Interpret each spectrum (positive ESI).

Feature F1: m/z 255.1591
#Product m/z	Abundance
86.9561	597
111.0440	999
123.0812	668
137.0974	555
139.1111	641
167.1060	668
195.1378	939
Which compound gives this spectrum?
Losses from the precursor: C2H4O2 to 195.1378. Fragments: 195.1378 C12H19O2+, 111.0440 C6H7O2+. Ion formula probably C14H23O4+. Confidence 0.65. The spectrum may be mixed. It comes off at 146 s. Collision energy 30.

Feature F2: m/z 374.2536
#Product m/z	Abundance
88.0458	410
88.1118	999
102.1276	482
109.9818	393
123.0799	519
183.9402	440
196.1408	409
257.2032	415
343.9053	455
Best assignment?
Ion formula probably C19H36NO6+. This scan alone may not settle the call. Much of the strong signal is not assigned to this ion. The spectrum may be mixed. It comes off at 146 s. Collision energy 30.

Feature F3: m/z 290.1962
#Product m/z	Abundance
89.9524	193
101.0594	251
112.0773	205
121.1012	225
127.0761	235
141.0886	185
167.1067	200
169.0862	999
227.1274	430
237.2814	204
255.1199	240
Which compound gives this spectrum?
Ion formula probably C14H28NO5+. The call may need more than this one scan. Much of the strong signal is not assigned to this ion. The spectrum may be mixed. It comes off at 146 s. Collision energy 30.

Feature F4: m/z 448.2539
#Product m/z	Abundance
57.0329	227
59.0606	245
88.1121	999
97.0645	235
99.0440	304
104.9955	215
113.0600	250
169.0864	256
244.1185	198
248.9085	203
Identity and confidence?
Low-mass fragments fit 99.0440 C5H7O2+, 97.0645 C6H9O+, 88.1121 C5H14N+, 59.0606 C2H7N2+, 57.0329 C3H5O+. The spectrum may be mixed. It comes off at 146 s. Collision energy 30.

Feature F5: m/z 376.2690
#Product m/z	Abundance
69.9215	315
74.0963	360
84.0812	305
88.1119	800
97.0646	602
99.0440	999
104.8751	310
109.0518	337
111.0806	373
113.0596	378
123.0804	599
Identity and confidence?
Ion formula probably C19H38NO6+. This scan alone may not settle the call. Confidence 0.72. The spectrum may be mixed. It comes off at 147 s. Collision energy 30.

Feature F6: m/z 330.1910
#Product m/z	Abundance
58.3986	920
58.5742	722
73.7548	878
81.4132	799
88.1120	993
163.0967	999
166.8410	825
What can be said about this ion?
Ion formula probably C16H28NO6+. Much of the strong signal is not assigned to this ion. The spectrum may be mixed. It comes off at 147 s. Collision energy 30.

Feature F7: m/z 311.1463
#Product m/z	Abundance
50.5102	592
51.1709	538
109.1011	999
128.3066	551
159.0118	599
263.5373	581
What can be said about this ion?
The ion is C14H24NaO6+. Another ion of the same compound would help confirm this. Much of the strong signal is not assigned to this ion. The spectrum may be mixed. It comes off at 147 s. Collision energy 30.

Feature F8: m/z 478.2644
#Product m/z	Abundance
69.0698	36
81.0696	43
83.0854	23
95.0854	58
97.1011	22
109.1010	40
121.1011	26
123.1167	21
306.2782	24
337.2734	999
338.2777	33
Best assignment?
Low-mass fragments fit 95.0854 C7H11+. Tentative formulas, best first: C22H40NO10+ (score 0.91, explains 95%). If right, neutral C22H36O10, [M+NH4]+. The spectrum may be mixed. It comes off at 147 s. Collision energy 30.

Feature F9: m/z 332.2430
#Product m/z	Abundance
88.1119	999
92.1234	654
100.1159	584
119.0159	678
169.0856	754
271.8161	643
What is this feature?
Ion formula probably C17H34NO5+. This scan alone may not settle the call. The spectrum may be mixed. It comes off at 147 s. Collision energy 30.

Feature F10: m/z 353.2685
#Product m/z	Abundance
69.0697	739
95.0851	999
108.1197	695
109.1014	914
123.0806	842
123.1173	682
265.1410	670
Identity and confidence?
Assigned ions: 123.0806 C8H11O+, 109.1014 C8H13+, 95.0851 C7H11+, 69.0697 C5H9+. Ion formula probably C21H37O4+. Confidence 0.80. The spectrum may be mixed. It comes off at 147 s. Collision energy 30.

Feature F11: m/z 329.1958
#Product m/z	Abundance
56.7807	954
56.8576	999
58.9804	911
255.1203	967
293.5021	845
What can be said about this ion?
Ion formula probably C17H29O6+. Another ion of the same compound would help confirm this. Much of the strong signal is not assigned to this ion. The spectrum may be mixed. It comes off at 147 s. Collision energy 30.

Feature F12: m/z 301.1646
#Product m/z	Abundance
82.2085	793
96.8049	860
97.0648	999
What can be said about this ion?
Ion formula probably C15H25O6+. Another ion of the same compound would help confirm this. The spectrum may be mixed. It comes off at 147 s. Collision energy 30.

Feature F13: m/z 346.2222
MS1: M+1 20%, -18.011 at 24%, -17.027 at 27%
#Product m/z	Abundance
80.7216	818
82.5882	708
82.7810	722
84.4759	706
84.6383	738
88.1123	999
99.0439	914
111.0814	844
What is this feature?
The ion is C17H32NO6+. Much of the strong signal is not assigned to this ion. It comes off at 147 s. Collision energy 30.

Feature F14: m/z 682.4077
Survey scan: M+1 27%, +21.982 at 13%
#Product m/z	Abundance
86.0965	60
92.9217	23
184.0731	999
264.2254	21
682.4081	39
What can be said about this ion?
A weak lead: PS 30:4, C36H62NO10P, [M+H-H2O]+. Confidence 0.63. It comes off at 147 s. Collision energy 30.

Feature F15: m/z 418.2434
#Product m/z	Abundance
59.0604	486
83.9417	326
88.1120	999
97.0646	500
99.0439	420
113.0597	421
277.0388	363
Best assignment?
Ion formula probably C20H36NO8+. This scan alone may not settle the call. Confidence 0.71. The spectrum may be mixed. It comes off at 148 s. Collision energy 30.

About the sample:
Species: Caenorhabditis elegans
MS platform: Thermo Orbitrap ID-X Tribrid
Run details: time: day 1 adult; material: whole worms (day 1 adults); method: positive mode lipidomics, C18; genotype: osm-8(dr170) mutant; medium: NGM plates with OP50, 51 mM NaCl; sample source: C.Elegans tissue
Study: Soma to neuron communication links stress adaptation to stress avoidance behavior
